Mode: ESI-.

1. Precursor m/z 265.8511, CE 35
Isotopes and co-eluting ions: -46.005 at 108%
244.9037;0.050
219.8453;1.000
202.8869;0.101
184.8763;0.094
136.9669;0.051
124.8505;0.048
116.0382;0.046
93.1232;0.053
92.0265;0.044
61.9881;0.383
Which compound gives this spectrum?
Reads as inorganic or metal-containing ion. tR 3.5 min.

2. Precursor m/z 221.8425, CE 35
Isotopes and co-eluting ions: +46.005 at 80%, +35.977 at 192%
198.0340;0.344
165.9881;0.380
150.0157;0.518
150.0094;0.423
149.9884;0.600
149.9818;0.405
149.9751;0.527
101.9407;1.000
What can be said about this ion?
Reads as inorganic or metal-containing ion. A better scan would help confirm this. tR 3.5 min.

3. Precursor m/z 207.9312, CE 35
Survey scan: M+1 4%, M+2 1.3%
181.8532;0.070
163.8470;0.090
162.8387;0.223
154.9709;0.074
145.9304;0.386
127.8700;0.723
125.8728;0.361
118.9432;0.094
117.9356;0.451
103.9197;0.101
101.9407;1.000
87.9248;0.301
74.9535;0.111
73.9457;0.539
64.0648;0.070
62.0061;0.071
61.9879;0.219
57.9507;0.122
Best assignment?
Reads as inorganic or metal-containing ion. tR 3.5 min.

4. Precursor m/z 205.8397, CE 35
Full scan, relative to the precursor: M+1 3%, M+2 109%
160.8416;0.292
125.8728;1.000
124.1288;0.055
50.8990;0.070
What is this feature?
Reads as inorganic or metal-containing ion. tR 3.5 min.

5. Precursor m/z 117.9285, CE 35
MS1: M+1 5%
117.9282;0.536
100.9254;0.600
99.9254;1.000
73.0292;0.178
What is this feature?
Reads as inorganic or metal-containing ion. tR 3.5 min.

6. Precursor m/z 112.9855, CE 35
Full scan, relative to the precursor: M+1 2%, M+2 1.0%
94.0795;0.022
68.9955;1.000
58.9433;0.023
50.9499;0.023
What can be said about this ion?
Likely Trifluoroacetic acid, O=C(O)C(F)(F)F (C2HF3O2, [M-H]-). tR 3.5 min.
Structure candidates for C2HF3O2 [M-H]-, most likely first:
  0.79 Trifluoroacetic acid, O=C(O)C(F)(F)F
  0.21 none of these
Annotated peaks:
  68.9955 = CF3- (loss of CO2)

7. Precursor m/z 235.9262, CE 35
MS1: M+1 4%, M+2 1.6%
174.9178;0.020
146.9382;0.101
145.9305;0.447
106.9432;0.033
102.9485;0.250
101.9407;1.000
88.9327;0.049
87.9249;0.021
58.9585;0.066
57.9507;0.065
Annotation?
Reads as inorganic or metal-containing ion. tR 3.5 min.

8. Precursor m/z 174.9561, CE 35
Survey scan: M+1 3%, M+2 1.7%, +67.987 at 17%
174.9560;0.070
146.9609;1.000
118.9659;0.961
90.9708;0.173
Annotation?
Probably not a sample metabolite as such: calcium adduct ion, CaC3H3O6-. tR 3.5 min.

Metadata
Sample origin: Vibrio cholerae
Instrument: Thermo Fusion Orbitrap
Strain: N16961 background
Method: rp neg
Material: bacterial cells
This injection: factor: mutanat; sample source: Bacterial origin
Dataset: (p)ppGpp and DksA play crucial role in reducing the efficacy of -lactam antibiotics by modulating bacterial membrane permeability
